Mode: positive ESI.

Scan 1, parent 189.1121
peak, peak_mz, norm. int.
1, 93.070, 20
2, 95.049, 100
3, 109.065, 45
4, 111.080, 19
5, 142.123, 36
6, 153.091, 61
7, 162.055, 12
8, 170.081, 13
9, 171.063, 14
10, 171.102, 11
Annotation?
Ion C9H17O4+, likely [M+H]+ of C9H16O4; structure open. Estimated probability 0.81. Eluted at 0.5 min.
Peaks:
m/z 171.102 C9H15O3+ loss of H2O
m/z 153.091 C9H13O2+ loss of 2 H2O
m/z 111.080 C7H11O+ loss of C2H6O3
m/z 109.065 C7H9O+ loss of C2H8O3
m/z 95.049 C6H7O+ loss of C3H10O3
m/z 93.070 C7H9+ loss of C2H8O4

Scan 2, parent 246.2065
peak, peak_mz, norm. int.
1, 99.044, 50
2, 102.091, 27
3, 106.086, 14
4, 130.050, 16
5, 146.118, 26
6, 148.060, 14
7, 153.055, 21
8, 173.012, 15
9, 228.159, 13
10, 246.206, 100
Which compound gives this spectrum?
Tentative composition C13H28NO3+. Estimated probability 0.79. Eluted at 0.5 min.
Peaks:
m/z 246.206 C13H28NO3+ precursor
m/z 146.118 C7H16NO2+ loss of C6H12O
m/z 106.086 C4H12NO2+ loss of C9H16O
m/z 102.091 C5H12NO+ loss of C8H16O2
m/z 99.044 C5H7O2+ loss of C8H21NO

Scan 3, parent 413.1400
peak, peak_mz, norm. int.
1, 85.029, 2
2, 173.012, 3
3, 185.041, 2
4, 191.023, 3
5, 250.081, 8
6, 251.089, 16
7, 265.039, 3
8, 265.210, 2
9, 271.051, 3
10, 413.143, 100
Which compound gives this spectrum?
Ion C17H26NaO10+, likely [M+Na]+ of C17H26O10; structure open. Estimated probability 0.88. Eluted at 0.5 min.
Peaks:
m/z 413.143 C17H26NaO10+ precursor
m/z 251.089 C11H16NaO5+ loss of C6H10O5
m/z 250.081 C11H15NaO5+•
m/z 185.041 C6H10NaO5+
m/z 85.029 C4H5O2+

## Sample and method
Species: Homo sapiens
Mass spectrometer: Q Exactive
Time: day 0
Material: arm skin swab
Method: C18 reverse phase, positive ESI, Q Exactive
Extract: ethanol-water (9:1)
Accession: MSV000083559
